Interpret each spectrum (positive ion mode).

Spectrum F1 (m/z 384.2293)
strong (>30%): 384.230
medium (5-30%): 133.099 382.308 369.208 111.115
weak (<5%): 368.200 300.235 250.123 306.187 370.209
Unassigned. Retention time: 453 s.

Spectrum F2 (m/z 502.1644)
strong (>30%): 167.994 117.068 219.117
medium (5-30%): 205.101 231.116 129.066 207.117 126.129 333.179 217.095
Fragments with one fitting formula: 126.129 C8H16N+. Retention time: 453 s.

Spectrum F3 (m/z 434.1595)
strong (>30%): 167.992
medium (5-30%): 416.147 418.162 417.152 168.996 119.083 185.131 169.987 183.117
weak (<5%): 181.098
Candidate ion formulas, none certain: C20H29NNaO6S+ 0.20; C17H28N3O8S+ 0.10. Neutral losses: H2O to 416.147. Retention time: 458 s.

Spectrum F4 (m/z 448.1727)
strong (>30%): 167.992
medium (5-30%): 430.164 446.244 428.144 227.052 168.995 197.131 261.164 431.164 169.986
Candidate ion formulas, none certain: C18H30N3O8S+ 0.19. Neutral losses: H2O to 430.164. Retention time: 458 s.

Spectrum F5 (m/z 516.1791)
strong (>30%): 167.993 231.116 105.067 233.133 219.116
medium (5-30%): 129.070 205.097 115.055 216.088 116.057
Candidate ion formulas, none certain: C25H30N3O7S+ 0.09. Fragments with one fitting formula: 129.070 C10H9+, 115.055 C9H7+. Retention time: 462 s.

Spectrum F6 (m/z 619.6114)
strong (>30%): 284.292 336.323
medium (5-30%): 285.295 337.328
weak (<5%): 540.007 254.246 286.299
Ion formula C40H79N2O2+; adduct and structure open. A better scan would help confirm this. Estimated probability 0.93. Retention time: 464 s.
Peak formulas, by exact mass: 284.292 C18H38NO+ | 336.323 C22H42NO+

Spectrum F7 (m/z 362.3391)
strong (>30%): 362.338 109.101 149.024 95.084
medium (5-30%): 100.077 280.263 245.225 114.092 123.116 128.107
Fragments with one fitting formula: 100.077 C5H10NO+. Retention time: 471 s.

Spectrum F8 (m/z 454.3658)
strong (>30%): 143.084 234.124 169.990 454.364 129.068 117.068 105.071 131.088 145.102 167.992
Fragments with one fitting formula: 145.102 C11H13+, 105.071 C8H9+. Retention time: 474 s.

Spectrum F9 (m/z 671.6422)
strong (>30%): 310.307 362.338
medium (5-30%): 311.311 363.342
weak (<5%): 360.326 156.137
A weak lead: FA 22:2 amide, C22H41NO, [2M+H]+. This ion alone may not settle the call. Estimated probability 0.60. Retention time: 474 s.
Peak formulas, by exact mass: 310.307 C20H40NO+ | 362.338 C24H44NO+

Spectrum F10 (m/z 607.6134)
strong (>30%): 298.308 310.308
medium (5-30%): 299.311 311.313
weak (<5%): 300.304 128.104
Candidate ion formulas, none certain: C39H79N2O2+ 0.32. Retention time: 476 s.

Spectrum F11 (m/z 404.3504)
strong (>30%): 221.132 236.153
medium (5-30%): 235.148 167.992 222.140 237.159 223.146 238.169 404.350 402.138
Best ion formula, uncertain: C26H46NO2+. This ion alone may not settle the call. Some main peaks are unassigned, so the spectrum may be mixed. Retention time: 477 s.

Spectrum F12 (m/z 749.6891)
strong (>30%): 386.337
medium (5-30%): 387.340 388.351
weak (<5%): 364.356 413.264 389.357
Best ion formula, uncertain: C48H90N2NaO2+. Estimated probability 0.81. Retention time: 494 s.
Peak formulas, by exact mass: 386.337 C24H45NNaO+ | 388.351 C24H47NNaO+

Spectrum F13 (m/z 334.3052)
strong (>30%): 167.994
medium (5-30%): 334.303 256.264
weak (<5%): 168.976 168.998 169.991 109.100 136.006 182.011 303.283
Best ion formula, uncertain: C20H41NNaO+. This ion alone may not settle the call. Some main peaks are unassigned, so the spectrum may be mixed. Retention time: 497 s.

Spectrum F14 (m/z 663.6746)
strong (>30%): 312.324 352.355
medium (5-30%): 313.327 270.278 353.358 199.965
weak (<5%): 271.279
Best ion formula, uncertain: C43H87N2O2+. Estimated probability 0.72. Retention time: 498 s.
Peak formulas, by exact mass: 270.278 C17H36NO+ | 312.324 C20H42NO+ | 352.355 C23H46NO+

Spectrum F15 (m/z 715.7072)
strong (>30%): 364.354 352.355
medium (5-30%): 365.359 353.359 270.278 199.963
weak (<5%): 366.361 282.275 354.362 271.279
Candidate ion formulas, none certain: C47H91N2O2+ 0.61. Under C47H91N2O2+: fragment formulas: 364.354 C24H46NO+, 352.355 C23H46NO+, 270.278 C17H36NO+. Retention time: 499 s.

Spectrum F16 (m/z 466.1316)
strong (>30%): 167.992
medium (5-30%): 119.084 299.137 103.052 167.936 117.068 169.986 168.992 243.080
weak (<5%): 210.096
Candidate ion formulas, none certain: C19H25NNaO11+ 0.20. Retention time: 503 s.

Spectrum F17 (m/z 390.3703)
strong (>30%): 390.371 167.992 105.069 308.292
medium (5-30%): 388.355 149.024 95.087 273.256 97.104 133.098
Fragments with one fitting formula: 95.087 C7H11+. Retention time: 504 s.

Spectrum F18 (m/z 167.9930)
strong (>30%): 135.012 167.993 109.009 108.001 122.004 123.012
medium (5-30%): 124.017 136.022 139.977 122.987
Best ion formula, uncertain: C7H6NS2+. This spectrum alone may not be enough to confirm it. Retention time: 505 s.

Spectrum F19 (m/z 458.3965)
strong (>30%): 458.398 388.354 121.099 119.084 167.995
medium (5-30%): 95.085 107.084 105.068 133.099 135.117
Best ion formula, uncertain: C30H52NO2+. Retention time: 510 s.

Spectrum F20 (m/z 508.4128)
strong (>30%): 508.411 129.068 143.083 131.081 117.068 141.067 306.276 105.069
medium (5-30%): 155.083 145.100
No annotation. Retention time: 511 s.

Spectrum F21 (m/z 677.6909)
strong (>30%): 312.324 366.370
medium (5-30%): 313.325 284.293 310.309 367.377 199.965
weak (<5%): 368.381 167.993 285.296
Candidate ion formulas, none certain: C44H89N2O2+ 0.42. Retention time: 516 s.

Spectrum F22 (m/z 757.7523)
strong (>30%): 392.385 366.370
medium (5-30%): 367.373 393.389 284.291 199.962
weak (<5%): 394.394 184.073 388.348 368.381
C48H98N2NaO2+; most likely C24H49NO as [2M+Na]+. No structure assigned. This ion alone may not settle the call. Estimated probability 0.72. Retention time: 519 s.
Peak formulas, by exact mass: 366.370 C24H48NO+

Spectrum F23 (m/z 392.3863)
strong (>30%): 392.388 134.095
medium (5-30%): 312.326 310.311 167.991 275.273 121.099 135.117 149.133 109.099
Candidate ion formulas, none certain: C26H50NO+ 0.60. The first would be C26H49NO as [M+H]+. Under C26H50NO+: peaks explained: 312.326 C20H42NO+, 310.311 C20H40NO+, 275.273 C20H35+, 149.133 C11H17+, 135.117 C10H15+, 134.095 C9H12N+. Retention time: 521 s.

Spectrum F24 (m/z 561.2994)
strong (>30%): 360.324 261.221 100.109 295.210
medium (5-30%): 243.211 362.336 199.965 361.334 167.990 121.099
No confident match or formula. Retention time: 524 s.

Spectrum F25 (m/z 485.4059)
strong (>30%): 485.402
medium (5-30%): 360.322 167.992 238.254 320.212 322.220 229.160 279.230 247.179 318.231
Best ion formula, uncertain: C29H54N2NaO2+. This ion alone may not settle the call. Retention time: 527 s.

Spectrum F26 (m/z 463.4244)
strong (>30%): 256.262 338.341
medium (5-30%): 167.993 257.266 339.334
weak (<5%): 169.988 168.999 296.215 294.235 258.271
Best ion formula, uncertain: C29H55N2O2+. Estimated probability 0.85. Retention time: 527 s.
Peak formulas, by exact mass: 256.262 C16H34NO+ | 338.341 C22H44NO+ | 339.334 C21H43N2O+
Structure candidates for C29H54N2O2 [M+H]+, most likely first: N-cyclohexyl-N-(cyclohexylcarbamoyl)hexadecanamide, CCCCCCCCCCCCCCCC(=O)N(C(=O)NC1CCCCC1)C1CCCCC1 0.31 | something else 0.69

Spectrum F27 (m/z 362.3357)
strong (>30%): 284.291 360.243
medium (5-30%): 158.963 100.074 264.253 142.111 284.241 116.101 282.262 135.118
Neutral losses: C6H6 to 284.291. Fragments with one fitting formula: 135.118 C10H15+. Retention time: 529 s.

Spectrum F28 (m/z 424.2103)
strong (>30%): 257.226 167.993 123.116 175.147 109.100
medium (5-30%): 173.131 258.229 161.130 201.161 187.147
Not annotated. Retention time: 530 s.

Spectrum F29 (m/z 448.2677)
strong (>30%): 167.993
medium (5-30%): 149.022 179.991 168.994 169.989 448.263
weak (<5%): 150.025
Best ion formula, uncertain: C26H42NOS2+. Estimated probability 0.61. Retention time: 531 s.
Peak formulas, by exact mass: 167.993 C7H6NS2+

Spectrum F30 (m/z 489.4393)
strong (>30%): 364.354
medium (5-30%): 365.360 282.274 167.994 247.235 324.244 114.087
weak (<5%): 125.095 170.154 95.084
Best ion formula, uncertain: C31H57N2O2+. Estimated probability 0.57. Retention time: 532 s.
Peak formulas, by exact mass: 95.084 C7H11+ | 125.095 C8H13O+ | 170.154 C10H20NO+ | 247.235 C13H31N2O2+ | 364.354 C24H46NO+

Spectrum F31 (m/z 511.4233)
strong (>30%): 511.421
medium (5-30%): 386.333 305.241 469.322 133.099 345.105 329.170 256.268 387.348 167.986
Not annotated. Retention time: 533 s.

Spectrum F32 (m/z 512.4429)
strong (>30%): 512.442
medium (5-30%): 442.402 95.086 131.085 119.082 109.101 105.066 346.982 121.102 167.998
Fragments with one fitting formula: 131.085 C10H11+, 121.102 C9H13+, 95.086 C7H11+. Retention time: 538 s.

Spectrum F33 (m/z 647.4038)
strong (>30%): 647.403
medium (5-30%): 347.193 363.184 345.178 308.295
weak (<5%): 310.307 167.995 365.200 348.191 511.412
Not annotated. Retention time: 538 s.

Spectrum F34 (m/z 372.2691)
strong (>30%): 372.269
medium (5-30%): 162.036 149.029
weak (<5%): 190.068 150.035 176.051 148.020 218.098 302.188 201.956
Likely 2-[(Z)-heptadec-8-enyl]-1,3-benzothiazole, CCCCCCCCC=CCCCCCCCc1nc2ccccc2s1 or a close isomer (C24H37NS, [M+H]+). Class: Benzothiazoles. Estimated probability 0.72. Retention time: 539 s.
Peak formulas, by exact mass: 162.036 C9H8NS+ | 190.068 C11H12NS+ | 218.098 C13H16NS+ | 372.269 precursor
Structure candidates for C24H37NS [M+H]+, most likely first: 2-[(Z)-heptadec-8-enyl]-1,3-benzothiazole, CCCCCCCCC=CCCCCCCCc1nc2ccccc2s1 0.72 | something else 0.28

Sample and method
Source given for the study: animalia
Acquired on: maXis
Preparation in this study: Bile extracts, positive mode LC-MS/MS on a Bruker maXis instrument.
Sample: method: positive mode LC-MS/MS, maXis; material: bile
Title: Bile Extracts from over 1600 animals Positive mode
Tags: Bile Acids, Animals, Bile Salts
